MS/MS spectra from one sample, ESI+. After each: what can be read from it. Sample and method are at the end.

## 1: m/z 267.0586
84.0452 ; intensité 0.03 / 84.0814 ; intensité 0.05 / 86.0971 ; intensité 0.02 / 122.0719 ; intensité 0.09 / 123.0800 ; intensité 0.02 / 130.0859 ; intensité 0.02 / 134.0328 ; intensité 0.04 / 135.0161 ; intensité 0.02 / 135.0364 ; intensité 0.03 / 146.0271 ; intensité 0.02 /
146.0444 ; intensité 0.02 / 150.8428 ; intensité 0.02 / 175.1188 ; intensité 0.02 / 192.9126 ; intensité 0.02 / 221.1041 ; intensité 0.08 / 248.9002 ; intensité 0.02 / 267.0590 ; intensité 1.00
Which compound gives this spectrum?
Precursor loses C5H8O4 to 135.0161. Small ions: 84.0814 C5H10N+, 84.0452 C4H6NO+. Retention 0.5 min.

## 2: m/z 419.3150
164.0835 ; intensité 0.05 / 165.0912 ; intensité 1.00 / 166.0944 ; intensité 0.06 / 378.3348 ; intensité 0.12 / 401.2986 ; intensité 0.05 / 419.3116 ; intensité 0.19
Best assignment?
C26H43O4+; most likely C26H42O4 as [M+H]+. No structure assigned. Retention 10.4 min.
Fragment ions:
  165.0912: C10H13O2+
Structure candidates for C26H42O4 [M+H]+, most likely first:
  11'-Carboxy-alpha-chromanol, Cc1c(C)c2c(c(C)c1O)CCC(C)(CCCC(C)CCCC(C)CCC(=O)O)O2, p=0.50
  CCCCCCOCCCCCCC(=O)C1(C)CCc2c(C)c(O)c(C)c(C)c2O1, p=0.03
  other, p=0.47

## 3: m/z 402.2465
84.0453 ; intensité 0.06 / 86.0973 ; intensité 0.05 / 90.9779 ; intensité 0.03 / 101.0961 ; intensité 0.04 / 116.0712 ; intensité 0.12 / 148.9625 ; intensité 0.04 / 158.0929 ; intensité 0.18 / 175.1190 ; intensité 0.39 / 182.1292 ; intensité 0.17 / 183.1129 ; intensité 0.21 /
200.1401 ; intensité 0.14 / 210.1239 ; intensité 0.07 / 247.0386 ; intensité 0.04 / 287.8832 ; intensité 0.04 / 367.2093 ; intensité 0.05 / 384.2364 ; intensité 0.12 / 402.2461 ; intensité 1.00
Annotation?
[M+H]+ of C16H31N7O5; a weak lead is glutaminylvalylarginine, CC(C)C(NC(=O)C(N)CCC(N)=O)C(=O)NC(CCCN=C(N)N)C(=O)O or something close to it. Retention 2.2 min.
Fragment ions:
  402.2461: precursor
  384.2364: C16H30N7O4+
  367.2093: C16H27N6O4+
  210.1239: C10H16N3O2+
  200.1401: C9H18N3O2+
  183.1129: C9H15N2O2+
  182.1292: C9H16N3O+
  175.1190: C6H15N4O2+
  158.0929: C6H12N3O2+
  116.0712: C5H10NO2+
  101.0961: C6H13O+
  86.0973: C5H12N+
  84.0453: C4H6NO+
Structure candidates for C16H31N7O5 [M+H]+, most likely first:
  glutaminylvalylarginine, CC(C)C(NC(=O)C(N)CCC(N)=O)C(=O)NC(CCCN=C(N)N)C(=O)O, p=0.62
  other, p=0.38

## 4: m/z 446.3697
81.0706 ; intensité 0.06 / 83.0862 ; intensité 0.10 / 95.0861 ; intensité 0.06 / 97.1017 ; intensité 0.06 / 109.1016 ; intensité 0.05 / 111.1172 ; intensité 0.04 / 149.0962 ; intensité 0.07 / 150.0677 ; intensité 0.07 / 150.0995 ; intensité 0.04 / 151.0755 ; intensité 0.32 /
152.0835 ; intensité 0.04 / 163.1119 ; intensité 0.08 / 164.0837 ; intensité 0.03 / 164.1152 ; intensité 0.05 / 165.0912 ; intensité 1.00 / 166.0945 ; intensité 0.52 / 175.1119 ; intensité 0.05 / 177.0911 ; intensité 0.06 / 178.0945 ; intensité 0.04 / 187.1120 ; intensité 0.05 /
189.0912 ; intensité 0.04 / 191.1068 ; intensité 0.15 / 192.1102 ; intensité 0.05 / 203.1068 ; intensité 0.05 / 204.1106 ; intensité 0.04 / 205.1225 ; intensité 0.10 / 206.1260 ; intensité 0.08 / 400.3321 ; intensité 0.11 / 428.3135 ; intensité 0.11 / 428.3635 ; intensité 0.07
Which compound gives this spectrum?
Tentative composition C29H49O3+. What was isolated is the M+1 isotope of that ion. Retention 10.6 min.

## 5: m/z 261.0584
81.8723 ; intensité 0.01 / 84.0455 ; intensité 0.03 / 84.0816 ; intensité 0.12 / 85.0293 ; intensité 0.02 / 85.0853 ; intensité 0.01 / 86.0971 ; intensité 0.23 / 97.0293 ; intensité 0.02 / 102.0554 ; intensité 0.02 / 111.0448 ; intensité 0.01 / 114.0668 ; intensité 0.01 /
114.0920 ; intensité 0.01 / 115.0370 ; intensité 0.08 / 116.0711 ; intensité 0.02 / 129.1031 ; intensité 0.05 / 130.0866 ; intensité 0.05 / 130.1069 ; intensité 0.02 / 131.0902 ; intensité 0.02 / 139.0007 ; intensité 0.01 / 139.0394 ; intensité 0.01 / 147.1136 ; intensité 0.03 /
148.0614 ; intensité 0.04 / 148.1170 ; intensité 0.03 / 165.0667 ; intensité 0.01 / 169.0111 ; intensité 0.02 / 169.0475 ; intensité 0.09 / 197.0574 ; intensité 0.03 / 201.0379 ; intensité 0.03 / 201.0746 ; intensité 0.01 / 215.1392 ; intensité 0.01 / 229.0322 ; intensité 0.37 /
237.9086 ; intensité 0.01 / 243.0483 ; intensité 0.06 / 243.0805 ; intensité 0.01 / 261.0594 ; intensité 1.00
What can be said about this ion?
Precursor loses H2O to 243.0483, CH4O to 229.0322. Retention 0.5 min.

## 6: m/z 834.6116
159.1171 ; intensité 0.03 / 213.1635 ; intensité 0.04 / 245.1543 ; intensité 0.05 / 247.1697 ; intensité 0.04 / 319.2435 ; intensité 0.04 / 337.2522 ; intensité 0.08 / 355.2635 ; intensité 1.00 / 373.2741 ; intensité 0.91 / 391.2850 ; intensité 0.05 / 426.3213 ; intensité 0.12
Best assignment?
Tentatively Muricholic acid, CC(CCC(=O)O)C1CCC2C3C(O)C(O)C4CC(O)CCC4(C)C3CCC12C (C24H40O5, [2M+NH4]+). Another ion of the same compound would help confirm this. Retention 7.6 min.
Fragment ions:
  426.3213: C24H44NO5+
  391.2850: C24H39O4+
  373.2741: C24H37O3+
  355.2635: C24H35O2+
  337.2522: C24H33O+
  245.1543: C16H21O2+

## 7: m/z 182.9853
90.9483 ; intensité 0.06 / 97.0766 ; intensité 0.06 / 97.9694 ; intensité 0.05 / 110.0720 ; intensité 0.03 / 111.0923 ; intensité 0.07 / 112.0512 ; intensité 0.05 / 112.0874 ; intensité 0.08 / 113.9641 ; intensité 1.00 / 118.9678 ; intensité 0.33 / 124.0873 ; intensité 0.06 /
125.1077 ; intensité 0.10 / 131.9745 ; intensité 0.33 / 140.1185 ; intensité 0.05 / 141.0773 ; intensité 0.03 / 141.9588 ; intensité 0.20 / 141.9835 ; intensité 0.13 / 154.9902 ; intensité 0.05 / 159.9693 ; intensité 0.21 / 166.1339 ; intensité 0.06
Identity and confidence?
No confident match or formula. Retention 11.3 min.

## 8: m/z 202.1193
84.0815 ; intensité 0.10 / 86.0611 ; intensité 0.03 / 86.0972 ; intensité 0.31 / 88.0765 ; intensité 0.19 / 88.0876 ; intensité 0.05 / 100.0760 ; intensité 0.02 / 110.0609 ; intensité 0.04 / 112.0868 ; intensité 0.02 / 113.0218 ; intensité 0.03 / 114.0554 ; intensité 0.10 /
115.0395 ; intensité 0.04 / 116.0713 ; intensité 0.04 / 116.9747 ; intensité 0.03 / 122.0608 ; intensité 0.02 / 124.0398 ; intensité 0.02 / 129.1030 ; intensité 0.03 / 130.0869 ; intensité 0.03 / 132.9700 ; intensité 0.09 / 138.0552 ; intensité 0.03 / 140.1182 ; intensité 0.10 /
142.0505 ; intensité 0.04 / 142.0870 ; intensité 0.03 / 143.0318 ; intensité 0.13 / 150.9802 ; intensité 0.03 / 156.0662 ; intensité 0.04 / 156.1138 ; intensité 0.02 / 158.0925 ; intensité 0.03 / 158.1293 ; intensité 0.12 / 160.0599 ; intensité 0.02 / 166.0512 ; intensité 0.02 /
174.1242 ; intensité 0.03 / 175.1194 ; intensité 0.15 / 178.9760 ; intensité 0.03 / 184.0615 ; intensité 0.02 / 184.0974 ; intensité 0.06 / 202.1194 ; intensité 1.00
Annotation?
C8H16N3O3+; most likely C8H15N3O3 as [M+H]+. No structure assigned. Retention 0.6 min.
Fragment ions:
  202.1194: precursor
  174.1242: C7H16N3O2+
  158.1293: C7H16N3O+
  158.0925: C6H12N3O2+
  156.1138: C7H14N3O+
  156.0662: C7H10NO3+
  142.0870: C7H12NO2+
  142.0505: C6H8NO3+
  140.1182: C7H14N3+
  138.0552: C7H8NO2+
  130.0869: C6H12NO2+
  129.1030: C6H13N2O+
  124.0398: C6H6NO2+
  122.0608: C7H8NO+
  116.0713: C5H10NO2+
  115.0395: C5H7O3+
  114.0554: C5H8NO2+
  112.0868: C5H10N3+
  110.0609: C6H8NO+
  100.0760: C5H10NO+
  88.0876: C3H10N3+
  88.0765: C4H10NO+
  86.0972: C5H12N+
  86.0611: C4H8NO+
  84.0815: C5H10N+

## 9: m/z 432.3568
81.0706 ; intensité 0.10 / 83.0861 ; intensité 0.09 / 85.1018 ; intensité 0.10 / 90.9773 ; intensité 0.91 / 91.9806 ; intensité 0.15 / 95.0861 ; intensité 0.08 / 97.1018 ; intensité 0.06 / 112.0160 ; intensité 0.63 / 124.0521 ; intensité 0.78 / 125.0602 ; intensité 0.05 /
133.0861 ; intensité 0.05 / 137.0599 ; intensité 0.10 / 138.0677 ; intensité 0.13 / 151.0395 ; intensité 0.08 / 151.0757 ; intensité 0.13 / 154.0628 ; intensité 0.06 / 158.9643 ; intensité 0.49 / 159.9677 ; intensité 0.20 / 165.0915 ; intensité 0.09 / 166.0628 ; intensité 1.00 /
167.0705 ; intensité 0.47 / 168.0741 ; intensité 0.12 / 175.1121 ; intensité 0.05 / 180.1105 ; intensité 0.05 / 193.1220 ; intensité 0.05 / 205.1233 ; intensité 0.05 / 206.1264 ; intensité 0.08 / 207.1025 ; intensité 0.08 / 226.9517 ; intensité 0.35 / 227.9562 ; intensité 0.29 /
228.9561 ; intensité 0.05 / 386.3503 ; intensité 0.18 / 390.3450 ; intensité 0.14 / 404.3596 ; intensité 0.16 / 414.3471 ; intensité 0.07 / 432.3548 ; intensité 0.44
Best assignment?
Small ions: 125.0602 C7H9O2+, 97.1018 C7H13+, 95.0861 C7H11+, 85.1018 C6H13+, 83.0861 C6H11+, 81.0706 C6H9+. Retention 11.9 min.

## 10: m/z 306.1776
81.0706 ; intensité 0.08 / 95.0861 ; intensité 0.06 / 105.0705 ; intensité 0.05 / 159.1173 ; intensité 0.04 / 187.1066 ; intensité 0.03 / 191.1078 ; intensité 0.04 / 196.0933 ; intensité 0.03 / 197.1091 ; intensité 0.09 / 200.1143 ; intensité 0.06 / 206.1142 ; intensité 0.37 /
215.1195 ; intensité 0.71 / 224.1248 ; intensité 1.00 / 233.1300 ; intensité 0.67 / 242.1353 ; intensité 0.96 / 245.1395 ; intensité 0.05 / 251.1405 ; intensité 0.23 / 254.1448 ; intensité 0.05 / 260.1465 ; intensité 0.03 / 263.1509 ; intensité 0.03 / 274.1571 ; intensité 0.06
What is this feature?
Small ions: 105.0705 C8H9+, 95.0861 C7H11+, 81.0706 C6H9+. Retention 6.9 min.

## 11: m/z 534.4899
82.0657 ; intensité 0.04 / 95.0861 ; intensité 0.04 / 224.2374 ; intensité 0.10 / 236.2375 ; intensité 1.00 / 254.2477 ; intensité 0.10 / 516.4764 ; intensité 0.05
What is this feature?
Tentatively the lipid Cer 34:3;O2 (C34H63NO3, [M+H]+). Retention 11.6 min.
Fragment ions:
  254.2477: C16H32NO+
  236.2375: C16H30N+
  224.2374: C15H30N+
  82.0657: C5H8N+

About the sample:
Organism or sample type: Mus musculus
MS platform: Q Exactive
Preparation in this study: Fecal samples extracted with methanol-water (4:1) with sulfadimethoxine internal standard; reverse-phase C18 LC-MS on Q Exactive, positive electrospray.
Sample: material: feces; method: C18 reverse phase, positive ESI, Q Exactive; treatment: iron-deficient diet; health: healthy; extract: methanol-water (4:1); time: day 82
Title: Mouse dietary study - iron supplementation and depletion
Tags: Dietary study, iron, metals
Accession: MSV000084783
